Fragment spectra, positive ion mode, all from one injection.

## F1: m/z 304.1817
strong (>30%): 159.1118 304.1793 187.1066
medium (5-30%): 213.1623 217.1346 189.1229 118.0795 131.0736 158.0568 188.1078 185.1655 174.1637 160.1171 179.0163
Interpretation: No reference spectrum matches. No formula scored well. tR 0.9 min.

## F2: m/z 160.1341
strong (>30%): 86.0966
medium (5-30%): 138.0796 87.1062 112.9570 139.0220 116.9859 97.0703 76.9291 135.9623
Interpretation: Best ion formula, uncertain: C8H18NO2+. A better scan would help confirm this. Confidence 0.79. tR 2.1 min.

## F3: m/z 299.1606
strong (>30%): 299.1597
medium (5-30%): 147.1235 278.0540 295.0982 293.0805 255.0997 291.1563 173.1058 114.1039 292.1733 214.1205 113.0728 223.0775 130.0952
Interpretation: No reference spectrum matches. No formula scored well. Small ions: 147.1235 C5H15N4O+. tR 2.3 min.

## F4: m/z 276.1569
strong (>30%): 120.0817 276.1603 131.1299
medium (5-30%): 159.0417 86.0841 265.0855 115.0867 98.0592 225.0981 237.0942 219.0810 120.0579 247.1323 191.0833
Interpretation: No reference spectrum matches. No formula scored well. Small ions: 131.1299 C5H15N4+, 120.0817 C8H10N+, 115.0867 C5H11N2O+. tR 2.5 min.

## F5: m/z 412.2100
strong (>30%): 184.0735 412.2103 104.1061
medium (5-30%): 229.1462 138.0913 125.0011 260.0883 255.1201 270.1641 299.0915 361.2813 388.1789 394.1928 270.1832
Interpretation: Main product ions: 184.0735 C5H15NO4P+, 104.1061 C5H14NO+. Best ion formula, uncertain: C17H35NO8P+. Confidence 0.61. tR 2.5 min.

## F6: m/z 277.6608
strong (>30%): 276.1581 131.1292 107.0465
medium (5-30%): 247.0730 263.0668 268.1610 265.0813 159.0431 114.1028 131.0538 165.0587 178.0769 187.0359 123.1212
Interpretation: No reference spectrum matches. No formula scored well. tR 2.5 min.

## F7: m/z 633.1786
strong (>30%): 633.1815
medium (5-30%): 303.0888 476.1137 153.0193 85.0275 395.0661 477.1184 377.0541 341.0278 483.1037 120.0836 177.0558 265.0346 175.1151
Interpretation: Composition C28H34NaO15+; not identified further. This ion alone may not settle the call. tR 2.7 min.

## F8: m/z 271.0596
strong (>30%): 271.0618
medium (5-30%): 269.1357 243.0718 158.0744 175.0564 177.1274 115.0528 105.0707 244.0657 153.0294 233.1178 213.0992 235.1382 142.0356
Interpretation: Best ion formula, uncertain: C15H11O5+. A better scan would help confirm this. tR 2.7 min.

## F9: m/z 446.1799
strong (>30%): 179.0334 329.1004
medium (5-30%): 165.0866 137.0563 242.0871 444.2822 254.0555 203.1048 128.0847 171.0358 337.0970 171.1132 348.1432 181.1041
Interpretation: Best ion formula, uncertain: C23H28NO8+. A better scan would help confirm this. Confidence 0.78. tR 2.7 min.

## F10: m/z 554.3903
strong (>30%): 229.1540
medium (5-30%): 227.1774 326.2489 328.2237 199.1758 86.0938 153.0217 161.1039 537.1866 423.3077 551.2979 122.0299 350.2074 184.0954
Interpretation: Main product ions: 328.2237 C16H30N3O4+, 229.1540 C11H21N2O3+. Best ion formula, uncertain: C28H52N5O6+. Confidence 0.61. tR 2.8 min.

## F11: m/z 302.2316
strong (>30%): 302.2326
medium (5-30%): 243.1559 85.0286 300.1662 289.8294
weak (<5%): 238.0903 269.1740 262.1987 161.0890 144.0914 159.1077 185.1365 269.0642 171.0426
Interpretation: Best ion formula, uncertain: C16H32NO4+. A better scan would help confirm this. tR 3.0 min.

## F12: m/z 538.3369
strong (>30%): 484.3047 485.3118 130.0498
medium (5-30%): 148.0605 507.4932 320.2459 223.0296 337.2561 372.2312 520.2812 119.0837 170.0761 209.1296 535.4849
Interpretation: Fragments: 485.3118 C26H45O8+, 484.3047 C29H42NO5+, 130.0498 C5H8NO3+. Best ion formula, uncertain: C29H48NO8+. tR 3.1 min.

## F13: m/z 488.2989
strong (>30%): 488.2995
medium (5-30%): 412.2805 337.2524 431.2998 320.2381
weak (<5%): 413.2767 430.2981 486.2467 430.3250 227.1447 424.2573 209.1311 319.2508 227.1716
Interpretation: [M+Na]+ of C26H43NO6; probably glycocholic acid, CC(CCC(=O)NCC(=O)O)C1CCC2C3C(O)CC4CC(O)CCC4(C)C3CC(O)C12C or a near isomer. This ion alone may not settle the call. Confidence 0.86. tR 3.2 min.

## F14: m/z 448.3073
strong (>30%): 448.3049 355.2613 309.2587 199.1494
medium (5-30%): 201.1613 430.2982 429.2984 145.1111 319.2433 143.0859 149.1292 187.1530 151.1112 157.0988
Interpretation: Fragments: 355.2613 C24H35O2+, 309.2587 C23H33+. Composition C26H42NO5+; not identified further. tR 3.4 min.

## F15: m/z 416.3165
strong (>30%): 416.3144 341.2829 323.2709
medium (5-30%): 76.0388 342.2875 324.2773 241.1923 213.1652 135.1152 258.1745 215.1741 280.1953
weak (<5%): 85.0658 229.1932
Interpretation: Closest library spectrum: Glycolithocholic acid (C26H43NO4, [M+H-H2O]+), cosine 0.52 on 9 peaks; too weak to name it. No formula scored well. Losses from the precursor: C2H5NO2 to 341.2829. Small ions: 85.0658 C5H9O+, 76.0388 C2H6NO2+. tR 3.4 min.

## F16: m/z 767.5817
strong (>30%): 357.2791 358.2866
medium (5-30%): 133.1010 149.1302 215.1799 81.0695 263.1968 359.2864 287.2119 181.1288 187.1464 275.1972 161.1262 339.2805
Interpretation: Main product ions: 357.2791 C24H37O2+, 215.1799 C16H23+, 133.1010 C10H13+, 81.0695 C6H9+. [M+H]+ of C48H78O7; a weak lead is CC(CCC(=O)OC1CCC2(C)C(C1)CC(O)C1C2CCC2(C)C(C(C)CCC(=O)O)CCC12)C1CCC2C3C(O)CC4CC(O)CCC4(C)C3CCC12C or something close to it. Confidence 0.50. tR 3.6 min.
Ranked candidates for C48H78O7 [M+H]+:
CC(CCC(=O)OC1CCC2(C)C(C1)CC(O)C1C2CCC2(C)C(C(C)CCC(=O)O)CCC12)C1CCC2C3C(O)CC4CC(O)CCC4(C)C3CCC12C: 0.23
CC(CCC(=O)OC1CCC2(C)C(CCC3C2CC(O)C2(C)C(C(C)CCC(=O)O)CCC32)C1)C1CCC2C3CCC4CC(O)CCC4(C)C3CC(O)C12C: 0.05
not listed: 0.72

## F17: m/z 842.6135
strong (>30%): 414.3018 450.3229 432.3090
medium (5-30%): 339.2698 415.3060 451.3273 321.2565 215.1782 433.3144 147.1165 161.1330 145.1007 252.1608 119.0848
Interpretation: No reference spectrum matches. No formula scored well. Small ions: 161.1330 C12H17+, 147.1165 C11H15+, 145.1007 C11H13+, 119.0848 C9H11+. tR 3.6 min.

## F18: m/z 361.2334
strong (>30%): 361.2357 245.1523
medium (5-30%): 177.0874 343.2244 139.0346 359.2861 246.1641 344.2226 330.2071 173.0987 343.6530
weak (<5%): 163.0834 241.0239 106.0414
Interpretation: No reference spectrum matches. Formula candidates: C17H33N2O6+ (score 0.69, explains 45%). Top candidate: [M+H]+ of C17H32N2O6. Under C17H33N2O6+: fragment formulas: 343.2244 C17H31N2O5+, 245.1523 C16H21O2+, 177.0874 C6H13N2O4+, 139.0346 C2H7N2O5+. tR 3.7 min.

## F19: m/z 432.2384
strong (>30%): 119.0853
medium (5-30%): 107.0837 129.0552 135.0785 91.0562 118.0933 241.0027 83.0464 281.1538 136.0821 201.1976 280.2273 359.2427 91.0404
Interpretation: Fragment formulas: 281.1538 C19H21O2+, 129.0552 C6H9O3+, 119.0853 C9H11+. Best ion formula, uncertain: C24H34NO6+. Confidence 0.79. tR 4.0 min.

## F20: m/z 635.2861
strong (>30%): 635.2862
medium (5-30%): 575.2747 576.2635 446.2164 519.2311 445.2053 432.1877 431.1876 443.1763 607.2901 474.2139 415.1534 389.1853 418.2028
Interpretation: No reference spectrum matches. No formula scored well. Losses from the precursor: CO to 607.2901. tR 7.1 min.

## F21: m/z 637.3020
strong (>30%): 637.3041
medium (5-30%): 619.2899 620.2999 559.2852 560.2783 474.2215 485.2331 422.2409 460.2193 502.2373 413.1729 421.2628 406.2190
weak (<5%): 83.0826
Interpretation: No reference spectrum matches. Formula candidates: C37H41N4O6+ (score 0.16, explains 96%). Losses from the precursor: H2O to 619.2899. tR 7.5 min.
